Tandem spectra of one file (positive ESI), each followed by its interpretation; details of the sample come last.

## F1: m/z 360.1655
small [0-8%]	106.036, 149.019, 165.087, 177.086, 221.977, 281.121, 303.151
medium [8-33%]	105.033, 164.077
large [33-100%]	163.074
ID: Ion C16H26NO8+, likely [M+NH4]+ of C16H22O8; structure open. A better scan would help confirm this. Retention time: 1.4 min.
Peak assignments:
  105.033: C7H5O+
  163.074: C10H11O2+

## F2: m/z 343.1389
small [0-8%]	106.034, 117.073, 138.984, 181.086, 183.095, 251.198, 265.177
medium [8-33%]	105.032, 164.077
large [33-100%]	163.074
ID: Ion formula probably C16H23O8+. Another ion of the same compound would help confirm this. Retention time: 1.4 min.
Peak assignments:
  105.032: C7H5O+
  163.074: C10H11O2+

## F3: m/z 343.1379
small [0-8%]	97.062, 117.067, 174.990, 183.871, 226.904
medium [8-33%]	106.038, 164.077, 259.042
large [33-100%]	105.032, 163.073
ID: Ion formula probably C16H23O8+. Another ion of the same compound would help confirm this. Retention time: 1.6 min.
Peak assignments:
  105.032: C7H5O+
  163.073: C10H11O2+
  259.042: C10H11O8+ (loss of C6H12)

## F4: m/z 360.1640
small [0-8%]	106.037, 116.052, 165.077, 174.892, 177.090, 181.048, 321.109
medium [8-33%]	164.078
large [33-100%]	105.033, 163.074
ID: Ion C16H26NO8+, likely [M+NH4]+ of C16H22O8; structure open. A better scan would help confirm this. Retention time: 1.6 min.
Peak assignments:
  105.033: C7H5O+
  163.074: C10H11O2+
  177.090: C11H13O2+

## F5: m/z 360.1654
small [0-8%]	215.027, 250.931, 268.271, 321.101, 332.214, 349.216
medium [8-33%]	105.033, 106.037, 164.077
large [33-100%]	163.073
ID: Ion C16H26NO8+, likely [M+NH4]+ of C16H22O8; structure open. A better scan would help confirm this. Retention time: 1.7 min.
Peak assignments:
  105.033: C7H5O+
  163.073: C10H11O2+

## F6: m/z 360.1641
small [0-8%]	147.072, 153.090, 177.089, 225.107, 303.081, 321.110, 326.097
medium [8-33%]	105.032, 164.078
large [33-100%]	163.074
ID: Ion C16H26NO8+, likely [M+NH4]+ of C16H22O8; structure open. A better scan would help confirm this. Retention time: 2.0 min.
Peak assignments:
  105.032: C7H5O+
  163.074: C10H11O2+
  177.089: C11H13O2+

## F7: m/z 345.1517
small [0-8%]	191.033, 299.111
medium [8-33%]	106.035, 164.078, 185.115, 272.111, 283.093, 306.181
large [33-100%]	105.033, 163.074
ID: Ion formula probably C14H26NaO8+. This spectrum alone may not be enough to confirm it. Retention time: 2.9 min.
Peak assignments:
  105.033: C7H5O+
  163.074: C10H11O2+
  299.111: C12H20NaO7+ (loss of C2H6O)

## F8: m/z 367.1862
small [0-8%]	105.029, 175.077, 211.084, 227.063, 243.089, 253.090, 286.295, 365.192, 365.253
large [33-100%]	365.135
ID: Ion formula probably C21H28NaO4+. Another ion of the same compound would help confirm this. Much of the strong signal is not assigned to this ion. Retention time: 3.2 min.

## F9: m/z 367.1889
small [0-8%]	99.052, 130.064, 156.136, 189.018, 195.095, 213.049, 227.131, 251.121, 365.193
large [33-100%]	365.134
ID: Ion formula probably C21H28NaO4+. Another ion of the same compound would help confirm this. Much of the strong signal is not assigned to this ion. Retention time: 3.3 min.

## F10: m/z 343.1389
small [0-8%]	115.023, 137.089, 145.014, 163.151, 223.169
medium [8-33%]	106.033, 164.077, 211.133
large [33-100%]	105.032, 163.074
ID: Ion formula probably C16H23O8+. Another ion of the same compound would help confirm this. Retention time: 4.4 min.
Peak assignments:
  105.032: C7H5O+
  145.014: C5H5O5+
  163.074: C10H11O2+
  211.133: C12H19O3+

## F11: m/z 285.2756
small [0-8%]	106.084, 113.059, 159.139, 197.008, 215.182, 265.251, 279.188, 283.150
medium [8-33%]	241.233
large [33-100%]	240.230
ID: Ion formula probably C18H37O2+. A better scan would help confirm this. Retention time: 4.5 min.

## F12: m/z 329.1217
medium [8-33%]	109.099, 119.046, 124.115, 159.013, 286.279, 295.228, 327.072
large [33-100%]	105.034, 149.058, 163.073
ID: Ion C16H17N4O4+, likely [M+H]+ of C16H16N4O4; structure open. A better scan would help confirm this. Retention time: 5.7 min.
Peak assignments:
  105.034: C7H5O+
  109.099: C8H13+
  119.046: C3H7N2O3+
  163.073: C10H11O2+

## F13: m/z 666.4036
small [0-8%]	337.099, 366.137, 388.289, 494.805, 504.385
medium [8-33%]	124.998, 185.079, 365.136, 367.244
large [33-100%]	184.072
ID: Likely the lipid PC 24:2;O3 (C32H60NO11P, [M+H]+). A better scan would help confirm this. Retention time: 6.4 min.
Peak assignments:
  124.998: C2H6O4P+
  184.072: C5H15NO4P+
  185.079: C9H13O4+
  367.244: C21H35O5+
  504.385: C27H54NO7+

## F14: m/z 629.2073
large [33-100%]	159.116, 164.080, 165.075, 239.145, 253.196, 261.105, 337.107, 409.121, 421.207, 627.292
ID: Ion formula probably C26H38NaO16+. Another ion of the same compound would help confirm this. Retention time: 6.9 min.
Peak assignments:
  159.116: C12H15+
  165.075: C6H13O5+
  239.145: C10H23O6+
  253.196: C19H25+
  261.105: C13H18NaO4+
  409.121: C12H25O15+

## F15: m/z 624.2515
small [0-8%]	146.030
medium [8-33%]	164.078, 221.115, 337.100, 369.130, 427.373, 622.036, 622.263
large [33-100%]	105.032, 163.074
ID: Ion formula probably C26H42NO16+. Retention time: 7.0 min.
Peak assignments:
  105.032: C7H5O+
  163.074: C10H11O2+
  221.115: C13H17O3+

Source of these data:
Organism or sample type: Homo sapiens
Acquired on: maXis
Sample: material: skin swab
Dataset: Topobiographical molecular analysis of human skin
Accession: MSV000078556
